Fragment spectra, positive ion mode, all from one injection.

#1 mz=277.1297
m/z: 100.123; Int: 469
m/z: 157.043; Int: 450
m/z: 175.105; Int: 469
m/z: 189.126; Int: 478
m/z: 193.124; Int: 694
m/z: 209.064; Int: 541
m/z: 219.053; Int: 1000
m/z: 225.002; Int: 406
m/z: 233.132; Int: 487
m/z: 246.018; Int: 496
Composition C12H21O7+; not identified further. This scan alone may not settle the call. Much of the strong signal is not assigned to this ion. It comes off at 1.4 min.

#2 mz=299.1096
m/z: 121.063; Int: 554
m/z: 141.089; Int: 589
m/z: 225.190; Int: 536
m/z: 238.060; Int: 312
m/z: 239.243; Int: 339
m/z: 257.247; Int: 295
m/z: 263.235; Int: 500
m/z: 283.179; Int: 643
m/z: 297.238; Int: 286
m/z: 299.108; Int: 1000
Composition C12H20NaO7+; not identified further. Another ion of the same compound would help confirm this. Much of the strong signal is not assigned to this ion. It comes off at 2.1 min.

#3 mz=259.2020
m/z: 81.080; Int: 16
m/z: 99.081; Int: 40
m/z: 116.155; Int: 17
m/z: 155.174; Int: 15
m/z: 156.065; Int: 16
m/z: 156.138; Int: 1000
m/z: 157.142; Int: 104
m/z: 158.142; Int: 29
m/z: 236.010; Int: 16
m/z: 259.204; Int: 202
Ranked ion formulas (unconfirmed): C13H27N2O3+ 0.41. It comes off at 2.2 min.

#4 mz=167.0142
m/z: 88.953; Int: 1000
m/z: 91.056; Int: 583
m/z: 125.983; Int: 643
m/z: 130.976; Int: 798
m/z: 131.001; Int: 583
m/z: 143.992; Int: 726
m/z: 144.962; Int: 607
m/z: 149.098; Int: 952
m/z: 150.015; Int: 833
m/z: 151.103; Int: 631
Probably not a sample metabolite as such: calcium adduct ion, CaC5H7N2O2+. This scan alone may not settle the call. Confidence 0.77. It comes off at 2.2 min.

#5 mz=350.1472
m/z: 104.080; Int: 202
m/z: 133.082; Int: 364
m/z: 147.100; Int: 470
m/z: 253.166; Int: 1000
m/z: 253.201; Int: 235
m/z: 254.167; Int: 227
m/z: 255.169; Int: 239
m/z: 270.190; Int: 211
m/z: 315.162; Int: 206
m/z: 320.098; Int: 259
Neutral losses: SO3 to 270.190. It comes off at 2.2 min.

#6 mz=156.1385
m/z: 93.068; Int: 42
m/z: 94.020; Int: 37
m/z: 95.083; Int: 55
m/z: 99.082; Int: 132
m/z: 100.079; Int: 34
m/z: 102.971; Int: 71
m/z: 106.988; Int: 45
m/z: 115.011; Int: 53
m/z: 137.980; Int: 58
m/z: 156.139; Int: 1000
Ion formula probably C9H18NO+. It comes off at 2.3 min.

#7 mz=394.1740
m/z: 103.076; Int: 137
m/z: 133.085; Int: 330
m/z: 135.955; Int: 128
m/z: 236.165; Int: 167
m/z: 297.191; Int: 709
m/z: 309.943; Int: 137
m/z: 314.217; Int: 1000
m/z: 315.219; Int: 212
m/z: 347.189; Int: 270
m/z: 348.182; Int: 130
Neutral losses: SO3 to 314.217. By mass alone: 103.076 C5H11O2+. It comes off at 2.4 min.

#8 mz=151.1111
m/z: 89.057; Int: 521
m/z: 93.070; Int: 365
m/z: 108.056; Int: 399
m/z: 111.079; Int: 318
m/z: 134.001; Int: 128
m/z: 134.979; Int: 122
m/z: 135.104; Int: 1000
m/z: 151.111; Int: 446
Ion formula probably C10H15O+. It comes off at 2.5 min.

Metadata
Organism listed for the study: Homo sapiens
Mass spectrometer: maXis
Preparation in this study: Products extracted in 50:50 ethanol/water, dried, resuspended with internal standards (fluconazole, amitriptyline); UPLC C18 column, maXis Q-TOF, positive ESI, data-dependent MS/MS, m/z 80-2000.
Study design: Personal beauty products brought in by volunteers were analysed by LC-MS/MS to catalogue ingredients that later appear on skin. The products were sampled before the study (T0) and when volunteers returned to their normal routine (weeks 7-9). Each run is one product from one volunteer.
Material: personal beauty product
Method: UPLC-Q-TOF maXis positive mode
Project: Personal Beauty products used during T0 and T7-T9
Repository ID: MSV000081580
